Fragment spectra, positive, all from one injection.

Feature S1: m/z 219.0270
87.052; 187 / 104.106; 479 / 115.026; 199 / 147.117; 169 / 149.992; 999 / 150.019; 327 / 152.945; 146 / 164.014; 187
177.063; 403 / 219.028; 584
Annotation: Likely inorganic or metal-containing ion. A better scan would help confirm this. Estimated probability 0.78. Observed at 0.3 min.

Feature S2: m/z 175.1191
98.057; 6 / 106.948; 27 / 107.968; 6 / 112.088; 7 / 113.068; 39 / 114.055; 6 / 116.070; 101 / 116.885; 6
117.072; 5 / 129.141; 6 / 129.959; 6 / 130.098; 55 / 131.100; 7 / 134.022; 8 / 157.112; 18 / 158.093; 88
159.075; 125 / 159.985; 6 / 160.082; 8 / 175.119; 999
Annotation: Composition C6H15N4O2+; not identified further. A better scan would help confirm this. Observed at 0.3 min.

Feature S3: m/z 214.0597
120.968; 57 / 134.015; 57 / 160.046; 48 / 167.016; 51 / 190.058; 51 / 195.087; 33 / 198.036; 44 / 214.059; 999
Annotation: Composition C6H13KN3O3+; not identified further. This ion alone may not settle the call. Observed at 0.3 min.

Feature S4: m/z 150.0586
87.024; 10 / 102.054; 82 C4H8NO2+ (CH4S lost) / 104.052; 438 / 105.055; 11 / 133.032; 421 C5H9O2S+ (NH3 lost) / 134.034; 18 / 150.058; 999 C5H12NO2S+ (precursor)
Annotation: Methionine, CSCCC(N)C(=O)O; C5H11NO2S, [M+H]+. No standard was run. Class: Carboxylic acids and derivatives. Estimated probability 0.91. Observed at 0.4 min.
Ranked candidates for C5H11NO2S [M+H]+: Methionine, CSCCC(N)C(=O)O 0.91 | none of these 0.09

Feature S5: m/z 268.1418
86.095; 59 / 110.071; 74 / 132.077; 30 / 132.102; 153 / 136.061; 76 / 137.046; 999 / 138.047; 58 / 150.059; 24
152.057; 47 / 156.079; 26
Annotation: Tentative composition C10H22NO7+. This ion alone may not settle the call. Observed at 0.4 min.

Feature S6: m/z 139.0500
95.058; 16 / 96.062; 8 / 97.041; 7 / 116.880; 11 / 120.042; 7 / 121.039; 265 C6H5N2O+ (H2O lost) / 121.064; 17 / 129.104; 9
130.067; 10 / 137.042; 7 / 139.050; 999 C6H7N2O2+ (precursor)
Annotation: C6H7N2O2+; most likely C6H6N2O2 as [M+H]+. No structure assigned. A better scan would help confirm this. Estimated probability 0.92. Observed at 0.4 min.
Ranked candidates for C6H6N2O2 [M+H]+: Urocanic acid, O=C(O)C=Cc1cnc[nH]1 0.42 | 2-aminonicotinic acid, Nc1ncccc1C(=O)O 0.04 | 1H-diazepine-4-carboxylic acid, O=C(O)C1=CC=CNN=C1 0.03 | none of these 0.51

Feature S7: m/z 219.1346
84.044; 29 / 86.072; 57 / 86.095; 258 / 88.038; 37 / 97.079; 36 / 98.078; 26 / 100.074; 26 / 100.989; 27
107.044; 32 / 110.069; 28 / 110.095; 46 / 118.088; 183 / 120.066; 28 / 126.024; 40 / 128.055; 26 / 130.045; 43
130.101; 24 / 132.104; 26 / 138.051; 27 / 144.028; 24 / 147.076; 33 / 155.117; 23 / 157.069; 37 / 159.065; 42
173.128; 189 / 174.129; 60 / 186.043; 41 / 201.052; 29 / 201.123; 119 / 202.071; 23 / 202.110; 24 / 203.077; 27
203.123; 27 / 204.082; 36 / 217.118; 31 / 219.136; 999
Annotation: Mass differences fit H2O to 201.123, CH2O2 to 173.128. Small ions: 147.076 C5H11N2O3+, 120.066 C4H10NO3+, 86.095 C5H12N+, 84.044 C4H6NO+. Often a marker: 86.095 (leucine or isoleucine immonium); isomers are possible. Observed at 0.4 min.

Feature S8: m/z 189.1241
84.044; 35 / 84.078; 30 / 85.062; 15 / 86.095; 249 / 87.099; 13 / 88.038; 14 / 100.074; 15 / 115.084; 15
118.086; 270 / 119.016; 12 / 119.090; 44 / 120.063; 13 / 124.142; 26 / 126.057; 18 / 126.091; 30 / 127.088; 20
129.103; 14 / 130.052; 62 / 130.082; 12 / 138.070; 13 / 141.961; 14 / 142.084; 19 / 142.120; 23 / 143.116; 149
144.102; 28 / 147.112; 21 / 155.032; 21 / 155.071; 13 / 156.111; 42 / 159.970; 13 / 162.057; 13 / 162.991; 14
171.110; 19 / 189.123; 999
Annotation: C8H17N2O3+; most likely C8H16N2O3 as [M+H]+. No structure assigned. Observed at 0.4 min.

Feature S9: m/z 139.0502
82.899; 11 / 86.095; 12 / 93.042; 27 / 95.044; 12 / 95.058; 22 / 96.043; 8 / 116.080; 15 / 116.986; 8
120.035; 11 / 121.039; 371 C6H5N2O+ (H2O lost) / 122.041; 26 / 122.066; 8 / 137.047; 8 / 139.051; 999
Annotation: C6H7N2O2+; most likely C6H6N2O2 as [M+H]+. No structure assigned. A better scan would help confirm this. Estimated probability 0.92. Observed at 0.4 min.
Ranked candidates for C6H6N2O2 [M+H]+: Urocanic acid, O=C(O)C=Cc1cnc[nH]1 0.44 | 2-aminonicotinic acid, Nc1ncccc1C(=O)O 0.05 | 4-aminonicotinic acid, Nc1ccncc1C(=O)O 0.03 | none of these 0.48

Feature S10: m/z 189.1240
84.082; 39 / 86.095; 271 / 88.035; 23 / 104.053; 21 / 114.051; 26 / 118.086; 484 C5H12NO2+ (C3H5NO lost) / 119.092; 55 / 125.982; 23
126.093; 23 / 127.095; 27 / 129.097; 69 / 130.050; 46 C5H8NO3+ (C3H9N lost) / 130.084; 104 / 132.103; 22 / 142.088; 25 / 142.121; 63
143.033; 29 / 143.118; 231 C7H15N2O+ (CH2O2 lost) / 144.098; 39 / 144.961; 37 / 146.061; 23 / 147.115; 51 / 148.061; 22 / 156.128; 24
158.103; 32 / 163.105; 22 / 166.089; 27 / 171.093; 36 / 171.115; 51 / 172.061; 28 / 172.095; 26 / 173.119; 25
174.076; 24 / 180.101; 36 / 183.113; 24 / 189.124; 999 C8H17N2O3+ (precursor)
Annotation: C8H17N2O3+; most likely C8H16N2O3 as [M+H]+. No structure assigned. Class: Carboxylic acids and derivatives. Estimated probability 0.88. Observed at 0.4 min.
Ranked candidates for C8H16N2O3 [M+H]+: 2-(3-aminopropanoylamino)-3-methylbutanoic acid, CC(C)C(NC(=O)CCN)C(=O)O 0.14 | Gly-Ile, CCC(C)C(NC(=O)CN)C(=O)O 0.07 | Ala-Val, CC(N)C(=O)NC(C(=O)O)C(C)C 0.05 | none of these 0.74

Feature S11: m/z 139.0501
95.972; 10 / 116.988; 9 / 120.996; 10 / 121.040; 254 C6H5N2O+ (H2O lost) / 129.981; 11 / 134.988; 12 / 137.042; 12 / 139.051; 999 C6H7N2O2+ (precursor)
Annotation: C6H7N2O2+; most likely C6H6N2O2 as [M+H]+. No structure assigned. A better scan would help confirm this. Estimated probability 0.92. Observed at 0.4 min.
Ranked candidates for C6H6N2O2 [M+H]+: Urocanic acid, O=C(O)C=Cc1cnc[nH]1 0.44 | 2-aminonicotinic acid, Nc1ncccc1C(=O)O 0.05 | 4-aminonicotinic acid, Nc1ccncc1C(=O)O 0.03 | none of these 0.48

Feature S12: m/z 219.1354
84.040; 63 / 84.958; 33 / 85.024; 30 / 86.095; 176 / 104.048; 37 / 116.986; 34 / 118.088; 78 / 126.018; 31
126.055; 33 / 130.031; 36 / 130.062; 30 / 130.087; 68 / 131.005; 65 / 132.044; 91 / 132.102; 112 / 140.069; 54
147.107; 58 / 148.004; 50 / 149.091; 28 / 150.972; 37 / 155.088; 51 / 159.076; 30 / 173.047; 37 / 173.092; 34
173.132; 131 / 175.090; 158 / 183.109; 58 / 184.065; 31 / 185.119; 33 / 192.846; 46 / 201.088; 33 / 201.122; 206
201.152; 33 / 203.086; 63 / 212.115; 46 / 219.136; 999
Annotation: Mass differences fit C2H6O to 173.092. Small ions: 130.087 C6H12NO2+. Observed at 0.4 min.

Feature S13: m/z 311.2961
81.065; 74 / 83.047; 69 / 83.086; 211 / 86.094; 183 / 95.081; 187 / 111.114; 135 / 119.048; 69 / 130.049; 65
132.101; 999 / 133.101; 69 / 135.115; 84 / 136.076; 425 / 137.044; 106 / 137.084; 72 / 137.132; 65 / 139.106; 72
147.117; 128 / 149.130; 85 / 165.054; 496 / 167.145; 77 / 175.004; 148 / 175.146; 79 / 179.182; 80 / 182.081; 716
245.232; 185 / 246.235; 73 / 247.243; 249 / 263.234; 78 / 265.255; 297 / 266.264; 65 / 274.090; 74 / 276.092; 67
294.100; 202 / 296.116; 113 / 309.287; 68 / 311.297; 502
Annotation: Small ions: 137.132 C10H17+, 83.086 C6H11+. Observed at 0.4 min.

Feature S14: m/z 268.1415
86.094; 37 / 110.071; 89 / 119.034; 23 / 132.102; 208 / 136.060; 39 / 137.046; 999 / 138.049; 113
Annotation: No annotation. Observed at 0.5 min.

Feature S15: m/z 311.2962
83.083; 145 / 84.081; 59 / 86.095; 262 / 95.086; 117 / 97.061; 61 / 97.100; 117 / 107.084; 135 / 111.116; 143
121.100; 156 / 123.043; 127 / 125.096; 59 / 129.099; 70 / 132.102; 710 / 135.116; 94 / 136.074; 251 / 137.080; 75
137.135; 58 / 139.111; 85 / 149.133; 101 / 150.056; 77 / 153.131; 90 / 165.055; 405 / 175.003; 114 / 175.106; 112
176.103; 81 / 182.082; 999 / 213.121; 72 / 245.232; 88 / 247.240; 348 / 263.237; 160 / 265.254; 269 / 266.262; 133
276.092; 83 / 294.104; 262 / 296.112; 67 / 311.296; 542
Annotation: Mass differences fit C2H6O to 265.254. Small ions: 97.100 C7H13+, 95.086 C7H11+, 84.081 C5H10N+. Observed at 0.5 min.

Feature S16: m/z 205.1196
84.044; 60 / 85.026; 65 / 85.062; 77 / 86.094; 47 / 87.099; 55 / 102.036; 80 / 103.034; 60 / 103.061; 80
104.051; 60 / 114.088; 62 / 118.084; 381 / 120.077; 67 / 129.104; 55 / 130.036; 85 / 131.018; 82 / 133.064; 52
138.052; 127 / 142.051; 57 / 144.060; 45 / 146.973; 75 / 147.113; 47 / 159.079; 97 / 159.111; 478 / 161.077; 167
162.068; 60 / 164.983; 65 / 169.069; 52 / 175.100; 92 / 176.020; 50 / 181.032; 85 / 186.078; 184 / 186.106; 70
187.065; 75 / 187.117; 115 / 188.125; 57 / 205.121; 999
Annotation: Unassigned. Observed at 0.5 min.

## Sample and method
Sample origin: Mus musculus
Acquired on: maXis
Material: feces
Treatment: high-fat diet
Genotype: Iga knockout
Health: obese no IgA
Antibiotics: none
Extract: ethanol-water (9:1)
Method: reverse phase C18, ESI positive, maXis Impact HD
Time: 11 months
Strain: C57Bl/6
Title: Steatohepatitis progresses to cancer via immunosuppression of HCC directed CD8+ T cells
